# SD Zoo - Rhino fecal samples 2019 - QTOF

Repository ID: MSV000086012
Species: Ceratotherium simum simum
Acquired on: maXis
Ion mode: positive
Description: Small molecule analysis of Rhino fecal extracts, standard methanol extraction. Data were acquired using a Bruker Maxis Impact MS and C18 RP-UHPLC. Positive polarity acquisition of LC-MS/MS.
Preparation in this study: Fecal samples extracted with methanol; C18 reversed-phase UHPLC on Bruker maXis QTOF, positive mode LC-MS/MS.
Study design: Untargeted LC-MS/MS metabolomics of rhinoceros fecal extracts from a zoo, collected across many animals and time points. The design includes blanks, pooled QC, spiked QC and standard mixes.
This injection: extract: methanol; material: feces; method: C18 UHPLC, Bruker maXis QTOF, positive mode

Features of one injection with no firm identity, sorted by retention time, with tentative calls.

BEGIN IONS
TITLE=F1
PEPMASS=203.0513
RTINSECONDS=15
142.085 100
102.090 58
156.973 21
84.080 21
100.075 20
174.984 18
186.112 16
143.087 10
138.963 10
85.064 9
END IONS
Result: Reads as inorganic or metal-containing ion. This scan alone may not settle the call.

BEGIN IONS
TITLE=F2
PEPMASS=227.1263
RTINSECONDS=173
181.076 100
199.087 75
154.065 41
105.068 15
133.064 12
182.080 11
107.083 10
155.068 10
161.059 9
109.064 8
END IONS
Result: Tentative composition C12H19O4+. This scan alone may not settle the call. Much of the strong signal is not assigned to this ion.

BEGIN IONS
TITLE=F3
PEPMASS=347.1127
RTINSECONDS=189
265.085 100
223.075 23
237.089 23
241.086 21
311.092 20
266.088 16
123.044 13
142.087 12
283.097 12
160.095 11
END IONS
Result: Losses from the precursor: 2 H2O to 311.092, CH2O2 + H2O to 283.097. Fragment formulas: 265.085 C17H13O3+, 223.075 C15H11O2+. Tentative composition C18H19O7+.

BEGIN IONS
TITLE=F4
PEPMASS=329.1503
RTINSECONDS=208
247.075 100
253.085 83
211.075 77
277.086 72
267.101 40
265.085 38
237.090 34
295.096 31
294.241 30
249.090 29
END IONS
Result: Ion formula C16H22N2NaO4+; adduct and structure open. Another ion of the same compound would help confirm this.

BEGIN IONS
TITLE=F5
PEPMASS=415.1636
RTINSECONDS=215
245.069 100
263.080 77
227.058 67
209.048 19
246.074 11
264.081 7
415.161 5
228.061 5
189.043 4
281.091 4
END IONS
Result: Formula candidates: C25H23N2O4+, score 0.08.

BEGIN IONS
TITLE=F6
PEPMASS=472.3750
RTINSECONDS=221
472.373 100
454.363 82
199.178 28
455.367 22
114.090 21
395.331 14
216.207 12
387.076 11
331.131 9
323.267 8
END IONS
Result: Losses from the precursor: H2O to 454.363. Formula candidates: C25H50N3O5+, score 0.55. If right, neutral C25H49N3O5, [M+H]+.

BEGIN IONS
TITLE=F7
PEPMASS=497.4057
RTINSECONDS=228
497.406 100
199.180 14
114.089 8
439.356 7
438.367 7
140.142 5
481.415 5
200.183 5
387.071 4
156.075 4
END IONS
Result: Low-mass fragments fit 140.142 C9H18N+.

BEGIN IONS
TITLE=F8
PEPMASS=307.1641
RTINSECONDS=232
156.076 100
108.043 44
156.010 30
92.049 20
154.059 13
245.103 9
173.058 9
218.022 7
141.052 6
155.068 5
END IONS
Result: Formula candidates: C16H23N2O4+, score 0.34.

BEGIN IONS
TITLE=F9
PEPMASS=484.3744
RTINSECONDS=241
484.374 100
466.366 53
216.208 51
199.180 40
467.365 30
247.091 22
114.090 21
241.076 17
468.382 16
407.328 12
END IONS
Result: Unassigned.

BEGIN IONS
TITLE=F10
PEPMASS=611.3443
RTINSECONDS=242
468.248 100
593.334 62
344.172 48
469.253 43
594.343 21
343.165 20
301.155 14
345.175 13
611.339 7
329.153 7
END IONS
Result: Losses from the precursor: H2O to 593.334. C33H47N4O7+; most likely C33H46N4O7 as [M+H]+. No structure assigned. Class: Tetrapyrroles and derivatives. This scan alone may not settle the call.

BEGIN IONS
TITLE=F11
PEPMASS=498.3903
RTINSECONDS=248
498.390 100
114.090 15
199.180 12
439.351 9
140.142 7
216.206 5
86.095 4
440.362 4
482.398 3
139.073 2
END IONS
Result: Low-mass fragments fit 140.142 C9H18N+, 86.095 C5H12N+. Commonly read as 86.095 (leucine or isoleucine immonium), though other structures fit.

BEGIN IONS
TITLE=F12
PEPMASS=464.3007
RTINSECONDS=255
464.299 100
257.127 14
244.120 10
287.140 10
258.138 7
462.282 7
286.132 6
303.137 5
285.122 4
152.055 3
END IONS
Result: Tentative composition C26H42NO6+. This scan alone may not settle the call.

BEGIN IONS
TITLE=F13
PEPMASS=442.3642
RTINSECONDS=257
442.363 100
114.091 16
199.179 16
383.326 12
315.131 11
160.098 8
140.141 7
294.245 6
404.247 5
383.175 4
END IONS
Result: Tentative composition C24H48N3O4+. This scan alone may not settle the call.

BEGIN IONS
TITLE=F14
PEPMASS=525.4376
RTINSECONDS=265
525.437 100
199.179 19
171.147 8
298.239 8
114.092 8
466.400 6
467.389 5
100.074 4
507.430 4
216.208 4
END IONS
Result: Formula candidates: C34H57N2O2+, score 0.36.

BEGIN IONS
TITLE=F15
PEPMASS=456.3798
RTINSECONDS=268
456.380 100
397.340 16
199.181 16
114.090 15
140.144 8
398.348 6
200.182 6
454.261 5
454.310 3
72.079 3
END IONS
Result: C25H50N3O4+; most likely C25H49N3O4 as [M+H]+. No structure assigned. This scan alone may not settle the call.

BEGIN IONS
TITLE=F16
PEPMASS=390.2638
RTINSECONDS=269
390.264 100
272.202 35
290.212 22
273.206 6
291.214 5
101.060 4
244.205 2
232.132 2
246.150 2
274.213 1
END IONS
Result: Assigned ions: 290.212 C18H28NO2+, 272.202 C18H26NO+. C23H36NO4+; most likely C23H35NO4 as [M+H]+. No structure assigned.

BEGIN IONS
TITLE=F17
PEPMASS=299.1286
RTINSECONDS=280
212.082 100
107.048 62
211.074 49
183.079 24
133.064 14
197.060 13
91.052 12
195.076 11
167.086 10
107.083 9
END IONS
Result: Formula candidates: C18H19O4+, score 0.88. If right, neutral C18H18O4, [M+H]+. If C18H19O4+: fragment formulas: 211.074 C14H11O2+, 183.079 C13H11O+, 107.048 C7H7O+.

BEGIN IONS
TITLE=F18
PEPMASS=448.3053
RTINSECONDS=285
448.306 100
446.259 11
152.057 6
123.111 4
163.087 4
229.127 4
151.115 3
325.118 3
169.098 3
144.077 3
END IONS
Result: Tentative composition C26H42NO5+. This scan alone may not settle the call.

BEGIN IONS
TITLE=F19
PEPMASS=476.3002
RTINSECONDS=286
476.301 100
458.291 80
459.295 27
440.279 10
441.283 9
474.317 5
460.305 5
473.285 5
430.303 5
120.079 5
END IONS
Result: Losses from the precursor: H2O to 458.291, 2 H2O to 440.279. Fragments: 458.291 C27H40NO5+, 440.279 C27H38NO4+, 120.079 C8H10N+. C27H42NO6+; most likely C27H41NO6 as [M+H]+. No structure assigned.

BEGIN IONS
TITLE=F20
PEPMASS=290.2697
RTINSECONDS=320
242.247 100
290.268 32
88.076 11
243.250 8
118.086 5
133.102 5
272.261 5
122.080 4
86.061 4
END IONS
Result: C16H36NO3+; most likely C16H35NO3 as [M+H]+. No structure assigned. Class: Organonitrogen compounds.
Possible structures for C16H35NO3 [M+H]+ (probability): 0.46 N,N-bis(2-hydroxyethyl)dodecan-1-amine oxide, CCCCCCCCCCCC[N+]([O-])(CCO)CCO; 0.54 something else

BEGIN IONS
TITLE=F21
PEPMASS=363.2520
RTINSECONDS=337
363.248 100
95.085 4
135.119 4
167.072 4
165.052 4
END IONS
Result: Tentative composition C22H35O4+. This scan alone may not settle the call.

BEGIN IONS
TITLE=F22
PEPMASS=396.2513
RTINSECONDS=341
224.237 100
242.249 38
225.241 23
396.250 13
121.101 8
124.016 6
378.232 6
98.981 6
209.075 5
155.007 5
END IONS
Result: C18H39NO6P+; most likely C18H38NO6P as [M+H]+. No structure assigned.

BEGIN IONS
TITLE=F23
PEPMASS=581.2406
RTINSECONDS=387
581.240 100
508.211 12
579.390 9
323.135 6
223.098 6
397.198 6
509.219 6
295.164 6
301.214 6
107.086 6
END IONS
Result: Tentative composition C33H33N4O6+. This scan alone may not settle the call.
